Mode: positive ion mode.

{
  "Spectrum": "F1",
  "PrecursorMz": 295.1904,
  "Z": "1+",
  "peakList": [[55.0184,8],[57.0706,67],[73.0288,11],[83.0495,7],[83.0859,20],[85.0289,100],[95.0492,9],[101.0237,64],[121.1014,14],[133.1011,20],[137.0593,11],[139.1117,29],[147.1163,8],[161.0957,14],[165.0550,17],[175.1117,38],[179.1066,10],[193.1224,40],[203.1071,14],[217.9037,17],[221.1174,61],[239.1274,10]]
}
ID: C17H27O4+; most likely C17H26O4 as [M+H]+. No structure assigned. Estimated probability 0.87. RT 9.2 min.
Assigned peaks: 55.0184 = C3H3O+; 57.0706 = C4H9+; 73.0288 = C3H5O2+; 83.0495 = C5H7O+; 83.0859 = C6H11+; 85.0289 = C4H5O2+; 95.0492 = C6H7O+; 101.0237 = C4H5O3+; 121.1014 = C9H13+; 133.1011 = C10H13+; 137.0593 = C8H9O2+; 139.1117 = C9H15O+; 147.1163 = C11H15+; 161.0957 = C11H13O+; 165.0550 = C9H9O3+; 175.1117 = C12H15O+; 179.1066 = C11H15O2+; 193.1224 = C12H17O2+; 221.1174 = C13H17O3+; 239.1274 = C13H19O4+

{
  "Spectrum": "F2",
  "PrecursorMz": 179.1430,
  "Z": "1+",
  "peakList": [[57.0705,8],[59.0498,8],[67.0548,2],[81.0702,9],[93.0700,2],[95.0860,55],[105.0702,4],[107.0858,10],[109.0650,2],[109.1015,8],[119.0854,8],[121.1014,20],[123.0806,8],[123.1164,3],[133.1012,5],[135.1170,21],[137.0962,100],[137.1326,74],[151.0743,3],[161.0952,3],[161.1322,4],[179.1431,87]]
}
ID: C12H19O+; most likely C12H18O as [M+H]+. No structure assigned. Estimated probability 0.75. RT 9.2 min.
Assigned peaks: 57.0705 = C4H9+; 59.0498 = C3H7O+; 81.0702 = C6H9+; 95.0860 = C7H11+; 107.0858 = C8H11+; 109.1015 = C8H13+; 119.0854 = C9H11+; 121.1014 = C9H13+; 123.0806 = C8H11O+; 133.1012 = C10H13+; 135.1170 = C10H15+; 137.0962 = C9H13O+; 137.1326 = C10H17+; 161.1322 = C12H17+; 179.1431 = C12H19O+ precursor

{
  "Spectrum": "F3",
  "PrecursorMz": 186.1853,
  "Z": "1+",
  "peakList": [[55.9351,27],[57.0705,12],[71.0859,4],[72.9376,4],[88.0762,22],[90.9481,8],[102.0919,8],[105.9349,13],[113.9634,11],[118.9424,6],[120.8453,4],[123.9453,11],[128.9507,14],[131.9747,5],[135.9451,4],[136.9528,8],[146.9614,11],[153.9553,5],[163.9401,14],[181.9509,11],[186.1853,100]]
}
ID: C11H24NO+; most likely C11H23NO as [M+H]+. No structure assigned. RT 9.2 min.

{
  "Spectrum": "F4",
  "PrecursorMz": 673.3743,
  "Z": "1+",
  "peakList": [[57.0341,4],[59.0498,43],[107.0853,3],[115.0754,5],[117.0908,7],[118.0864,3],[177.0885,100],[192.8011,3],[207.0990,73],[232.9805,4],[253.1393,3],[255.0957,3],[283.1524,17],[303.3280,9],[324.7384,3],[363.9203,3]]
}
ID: Small ions: 117.0908 C6H13O2+, 115.0754 C6H11O2+. RT 9.2 min.

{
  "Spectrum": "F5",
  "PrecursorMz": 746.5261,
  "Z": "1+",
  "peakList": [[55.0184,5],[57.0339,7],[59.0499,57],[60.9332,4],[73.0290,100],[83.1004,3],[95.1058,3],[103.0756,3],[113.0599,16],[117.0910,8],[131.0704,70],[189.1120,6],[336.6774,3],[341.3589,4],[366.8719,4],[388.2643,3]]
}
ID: [M+NH4]+ of C36H72O14; best candidate, uncertain: CC(O)COC(C)COC(C)COC(C)COC(C)COC(C)COC(C)COC(C)COC(C)COC(C)COC(C)COCCC(=O)O. Estimated probability 0.66. RT 9.2 min.
Assigned peaks: 55.0184 = C3H3O+; 57.0339 = C3H5O+; 59.0499 = C3H7O+; 73.0290 = C3H5O2+; 113.0599 = C6H9O2+; 117.0910 = C6H13O2+; 131.0704 = C6H11O3+; 189.1120 = C9H17O4+
Structure candidates for C36H72O14 [M+NH4]+, most likely first: CC(O)COC(C)COC(C)COC(C)COC(C)COC(C)COC(C)COC(C)COC(C)COC(C)COC(C)COCCC(=O)O, p=0.66; not listed, p=0.34

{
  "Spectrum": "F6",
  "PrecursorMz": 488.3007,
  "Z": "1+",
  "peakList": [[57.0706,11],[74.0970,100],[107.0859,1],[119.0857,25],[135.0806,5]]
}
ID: Small ions: 135.0806 C9H11O+, 119.0857 C9H11+. RT 9.2 min.

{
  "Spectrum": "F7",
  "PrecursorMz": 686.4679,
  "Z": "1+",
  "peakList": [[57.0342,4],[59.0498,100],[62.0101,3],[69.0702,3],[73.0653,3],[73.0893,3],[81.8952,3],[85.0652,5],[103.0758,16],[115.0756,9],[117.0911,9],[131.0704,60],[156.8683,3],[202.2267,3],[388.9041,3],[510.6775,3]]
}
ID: C33H68NO13+; most likely C33H64O13 as [M+NH4]+. No structure assigned. Estimated probability 0.83. RT 9.2 min.
Assigned peaks: 57.0342 = C3H5O+; 59.0498 = C3H7O+; 85.0652 = C5H9O+; 103.0758 = C5H11O2+; 115.0756 = C6H11O2+; 117.0911 = C6H13O2+; 131.0704 = C6H11O3+

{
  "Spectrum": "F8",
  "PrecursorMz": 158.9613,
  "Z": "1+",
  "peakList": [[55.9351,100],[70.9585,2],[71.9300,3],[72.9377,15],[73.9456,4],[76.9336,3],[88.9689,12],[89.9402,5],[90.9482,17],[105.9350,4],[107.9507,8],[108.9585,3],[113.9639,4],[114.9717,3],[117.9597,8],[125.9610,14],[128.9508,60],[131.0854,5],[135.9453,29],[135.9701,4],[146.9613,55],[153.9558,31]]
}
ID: Reads as inorganic or metal-containing ion. Estimated probability 0.80. RT 9.3 min.

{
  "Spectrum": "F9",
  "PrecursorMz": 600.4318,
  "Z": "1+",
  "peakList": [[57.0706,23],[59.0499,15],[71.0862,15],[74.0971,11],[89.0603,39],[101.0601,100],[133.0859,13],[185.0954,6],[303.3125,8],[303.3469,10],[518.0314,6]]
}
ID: Best ion formula, uncertain: C29H62NO11+. The call may need more than this one scan. Estimated probability 0.77. RT 9.3 min.
Assigned peaks: 57.0706 = C4H9+; 59.0499 = C3H7O+; 71.0862 = C5H11+; 89.0603 = C4H9O2+; 101.0601 = C5H9O2+; 133.0859 = C6H13O3+; 185.0954 = C13H13O+
Structure candidates for C29H58O11 [M+NH4]+, most likely first: CCCCCCCCCCOCCOCCOCCOCCOCCOCCOCCOCCOCCC(=O)O, p=0.24; CCCCCCCCCCOCCOCCOCCOCCOCCOCCOCCOCCOCC(=O)OC, p=0.05; not listed, p=0.71

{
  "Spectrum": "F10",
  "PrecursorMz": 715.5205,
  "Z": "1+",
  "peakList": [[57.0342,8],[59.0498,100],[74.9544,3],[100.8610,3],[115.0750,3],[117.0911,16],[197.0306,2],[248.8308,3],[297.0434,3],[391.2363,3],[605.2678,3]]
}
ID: Likely PPG (12), CC(O)COC(C)COC(C)COC(C)COC(C)COC(C)COC(C)COC(C)COC(C)COC(C)COC(C)COC(C)CO (C36H74O13, [M+H]+). Estimated probability 0.88. RT 9.3 min.
Assigned peaks: 57.0342 = C3H5O+; 59.0498 = C3H7O+; 117.0911 = C6H13O2+
Structure candidates for C36H74O13 [M+H]+, most likely first: PPG (12), CC(O)COC(C)COC(C)COC(C)COC(C)COC(C)COC(C)COC(C)COC(C)COC(C)COC(C)COC(C)CO, p=0.88; not listed, p=0.12

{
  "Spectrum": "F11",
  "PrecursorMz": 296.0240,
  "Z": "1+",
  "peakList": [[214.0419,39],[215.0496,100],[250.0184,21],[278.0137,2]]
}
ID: Likely Diclofenac, O=C(O)Cc1ccccc1Nc1c(Cl)cccc1Cl (C14H11Cl2NO2, [M+H]+). Estimated probability 0.80. RT 9.4 min.
Assigned peaks: 214.0419 = C13H9ClN+; 215.0496 = C13H10ClN+•; 250.0184 = C13H10Cl2N+
Structure candidates for C14H11Cl2NO2 [M+H]+, most likely first: Diclofenac, O=C(O)Cc1ccccc1Nc1c(Cl)cccc1Cl, p=0.80; 2-[3-amino-2-(2,6-dichlorophenyl)phenyl]acetic acid, Nc1cccc(CC(=O)O)c1-c1c(Cl)cccc1Cl, p=0.05; not listed, p=0.15

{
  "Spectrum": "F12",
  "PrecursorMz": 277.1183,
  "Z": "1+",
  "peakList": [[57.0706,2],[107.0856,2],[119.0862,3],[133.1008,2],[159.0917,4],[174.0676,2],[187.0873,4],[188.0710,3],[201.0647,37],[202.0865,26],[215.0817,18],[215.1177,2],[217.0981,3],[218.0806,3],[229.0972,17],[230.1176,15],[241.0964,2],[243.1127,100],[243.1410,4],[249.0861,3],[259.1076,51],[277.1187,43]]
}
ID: C14H17N2O4+; most likely C14H16N2O4 as [M+H]+. No structure assigned. RT 9.4 min.

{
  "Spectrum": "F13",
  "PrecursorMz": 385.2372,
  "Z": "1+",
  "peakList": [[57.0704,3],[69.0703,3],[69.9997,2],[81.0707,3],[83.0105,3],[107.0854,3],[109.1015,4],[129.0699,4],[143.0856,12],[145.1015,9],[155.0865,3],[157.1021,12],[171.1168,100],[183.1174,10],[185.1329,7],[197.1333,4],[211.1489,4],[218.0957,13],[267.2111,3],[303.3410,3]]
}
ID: C24H33O4+; most likely C24H32O4 as [M+H]+. No structure assigned. Estimated probability 0.74. RT 9.4 min.
Assigned peaks: 129.0699 = C10H9+; 143.0856 = C11H11+; 145.1015 = C11H13+; 157.1021 = C12H13+; 171.1168 = C13H15+; 183.1174 = C14H15+; 185.1329 = C14H17+
Structure candidates, most likely first: Abiesadine i, CC(C)(O)c1ccc2c(c1)CCC1C(C)(COC(=O)CCC(=O)O)CCCC21C as [M+H-H2O]+, p=0.09; C=C(C)c1ccc2c(c1)CCC1C(C)(COC(=O)CCC(=O)O)CCCC21C as [M+H]+ (in silico), p=0.03; not listed, p=0.88

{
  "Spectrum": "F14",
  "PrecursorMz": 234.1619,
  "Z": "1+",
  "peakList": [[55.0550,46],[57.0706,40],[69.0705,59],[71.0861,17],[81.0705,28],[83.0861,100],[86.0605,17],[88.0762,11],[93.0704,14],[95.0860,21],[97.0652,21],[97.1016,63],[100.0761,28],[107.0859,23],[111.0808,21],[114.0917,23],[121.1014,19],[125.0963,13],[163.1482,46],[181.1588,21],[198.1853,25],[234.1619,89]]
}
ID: Best ion formula, uncertain: C12H25ClNO+. Estimated probability 0.54. RT 9.4 min.
Assigned peaks: 55.0550 = C4H7+; 57.0706 = C4H9+; 69.0705 = C5H9+; 71.0861 = C5H11+; 81.0705 = C6H9+; 83.0861 = C6H11+; 86.0605 = C4H8NO+; 88.0762 = C4H10NO+; 93.0704 = C7H9+; 95.0860 = C7H11+; 97.0652 = C6H9O+; 97.1016 = C7H13+; 100.0761 = C5H10NO+; 107.0859 = C8H11+; 111.0808 = C7H11O+; 114.0917 = C6H12NO+; 121.1014 = C9H13+; 125.0963 = C8H13O+; 198.1853 = C12H24NO+; 234.1619 = C12H25ClNO+ precursor
Structure candidates for C12H24ClNO [M+H]+, most likely first: 12-chlorododecanamide, NC(=O)CCCCCCCCCCCCl, p=0.37; not listed, p=0.63

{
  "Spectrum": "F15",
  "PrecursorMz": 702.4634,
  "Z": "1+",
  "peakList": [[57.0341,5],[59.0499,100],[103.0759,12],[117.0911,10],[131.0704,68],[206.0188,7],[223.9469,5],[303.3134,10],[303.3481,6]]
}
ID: C33H68NO14+; most likely C33H64O14 as [M+NH4]+. No structure assigned. Estimated probability 0.89. RT 9.4 min.
Assigned peaks: 57.0341 = C3H5O+; 59.0499 = C3H7O+; 103.0759 = C5H11O2+; 117.0911 = C6H13O2+; 131.0704 = C6H11O3+

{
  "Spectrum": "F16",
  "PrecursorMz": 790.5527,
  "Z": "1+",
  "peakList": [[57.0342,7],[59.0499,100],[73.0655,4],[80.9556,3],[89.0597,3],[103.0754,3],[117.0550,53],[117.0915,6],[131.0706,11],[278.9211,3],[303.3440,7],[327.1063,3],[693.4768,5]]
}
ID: Small ions: 131.0706 C6H11O3+, 117.0915 C6H13O2+, 117.0550 C5H9O3+. RT 9.4 min.

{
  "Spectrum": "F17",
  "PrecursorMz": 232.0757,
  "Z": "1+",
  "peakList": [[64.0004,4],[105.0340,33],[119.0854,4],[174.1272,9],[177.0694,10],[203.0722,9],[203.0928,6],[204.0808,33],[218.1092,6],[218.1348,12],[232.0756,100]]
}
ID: [M+H-H2O]+ of C16H11NO2; best candidate, uncertain: 2-Cyano-3,3-diphenylacrylic acid, N#CC(C(=O)O)=C(c1ccccc1)c1ccccc1. The call may need more than this one scan. Estimated probability 0.55. RT 9.5 min.
Assigned peaks: 105.0340 = C7H5O+; 177.0694 = C14H9+; 204.0808 = C15H10N+; 232.0756 = C16H10NO+ precursor
Structure candidates for C16H11NO2 [M+H-H2O]+, most likely first: 2-Cyano-3,3-diphenylacrylic acid, N#CC(C(=O)O)=C(c1ccccc1)c1ccccc1, p=0.55; not listed, p=0.45

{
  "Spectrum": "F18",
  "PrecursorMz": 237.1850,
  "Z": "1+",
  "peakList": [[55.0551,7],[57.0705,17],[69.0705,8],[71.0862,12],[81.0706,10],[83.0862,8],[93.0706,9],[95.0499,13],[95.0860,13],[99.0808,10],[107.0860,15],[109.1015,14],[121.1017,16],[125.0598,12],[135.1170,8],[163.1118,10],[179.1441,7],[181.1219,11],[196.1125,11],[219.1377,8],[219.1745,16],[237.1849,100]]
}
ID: C15H25O2+; most likely C15H24O2 as [M+H]+. No structure assigned. Estimated probability 0.85. RT 9.5 min.
Assigned peaks: 55.0551 = C4H7+; 57.0705 = C4H9+; 69.0705 = C5H9+; 71.0862 = C5H11+; 81.0706 = C6H9+; 83.0862 = C6H11+; 93.0706 = C7H9+; 95.0499 = C6H7O+; 95.0860 = C7H11+; 99.0808 = C6H11O+; 107.0860 = C8H11+; 109.1015 = C8H13+; 121.1017 = C9H13+; 125.0598 = C7H9O2+; 135.1170 = C10H15+; 163.1118 = C11H15O+; 179.1441 = C12H19O+; 181.1219 = C11H17O2+; 219.1745 = C15H23O+; 237.1849 = C15H25O2+ precursor
Structure candidates for C15H24O2 [M+H]+, most likely first: 3,5-Di-tert-butyl-4-hydroxybenzyl alcohol, CC(C)(C)c1cc(CO)cc(C(C)(C)C)c1O, p=0.17; farnesoic acid, CC(C)=CCCC(C)=CCCC(C)=CC(=O)O, p=0.12; CC(C)=CCCC(C)C12C=CC(C)(CC1)OO2, p=0.04; not listed, p=0.67

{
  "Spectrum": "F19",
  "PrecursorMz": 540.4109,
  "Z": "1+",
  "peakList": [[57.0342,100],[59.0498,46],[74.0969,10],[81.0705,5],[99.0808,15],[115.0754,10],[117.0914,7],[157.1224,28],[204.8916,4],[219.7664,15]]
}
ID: C27H58NO9+; most likely C27H54O9 as [M+NH4]+. No structure assigned. Estimated probability 0.87. RT 9.5 min.
Assigned peaks: 57.0342 = C3H5O+; 59.0498 = C3H7O+; 81.0705 = C6H9+; 99.0808 = C6H11O+; 115.0754 = C6H11O2+; 117.0914 = C6H13O2+; 157.1224 = C9H17O2+
Structure candidates for C27H54O9 [M+NH4]+, most likely first: C=CCOCC(C)OCC(C)OCC(C)OCC(C)OCC(C)OCC(C)OCC(C)OCC(C)O (in silico), p=0.19; C=CCOC(C)COC(C)COC(C)COC(C)COC(C)COC(C)COC(C)COC(C)CO (in silico), p=0.03; not listed, p=0.78

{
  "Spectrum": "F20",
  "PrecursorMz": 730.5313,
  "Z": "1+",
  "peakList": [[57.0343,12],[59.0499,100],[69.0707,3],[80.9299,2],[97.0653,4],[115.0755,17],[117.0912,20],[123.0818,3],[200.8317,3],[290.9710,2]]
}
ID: Best ion formula, uncertain: C36H76NO13+. Estimated probability 0.67. RT 9.5 min.
Assigned peaks: 57.0343 = C3H5O+; 59.0499 = C3H7O+; 115.0755 = C6H11O2+; 117.0912 = C6H13O2+
Structure candidates for C36H72O13 [M+NH4]+, most likely first: CC(O)COC(C)COC(C)COC(C)COC(C)COC(C)COC(C)COC(C)COC(C)COC(C)COC(C)COCC1CO1 (in silico), p=0.12; not listed, p=0.88

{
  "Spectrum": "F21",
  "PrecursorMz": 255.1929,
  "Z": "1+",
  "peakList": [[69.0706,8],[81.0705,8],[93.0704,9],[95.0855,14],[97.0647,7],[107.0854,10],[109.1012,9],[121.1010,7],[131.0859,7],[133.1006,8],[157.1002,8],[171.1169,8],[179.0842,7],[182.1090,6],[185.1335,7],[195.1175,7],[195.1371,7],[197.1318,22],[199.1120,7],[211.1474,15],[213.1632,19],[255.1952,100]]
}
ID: No confident match or formula. RT 9.5 min.

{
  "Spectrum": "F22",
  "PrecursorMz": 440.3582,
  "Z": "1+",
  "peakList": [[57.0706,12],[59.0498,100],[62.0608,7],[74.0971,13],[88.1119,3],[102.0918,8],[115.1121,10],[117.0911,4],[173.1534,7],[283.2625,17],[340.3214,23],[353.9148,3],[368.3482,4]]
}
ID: Composition C22H50NO7+; not identified further. Class: Organooxygen compounds. A better scan would help confirm this. Estimated probability 0.97. RT 9.6 min.
Assigned peaks: 57.0706 = C4H9+; 59.0498 = C3H7O+; 115.1121 = C7H15O+; 117.0911 = C6H13O2+; 173.1534 = C10H21O2+; 340.3214 = C21H42NO2+

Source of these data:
Source given for the study: environmental samples
Acquired on: Q Exactive HF
Preparation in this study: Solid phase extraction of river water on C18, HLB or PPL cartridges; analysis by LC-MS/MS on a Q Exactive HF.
Material: river water dissolved organic matter
Extract: C18 solid phase extraction
Project: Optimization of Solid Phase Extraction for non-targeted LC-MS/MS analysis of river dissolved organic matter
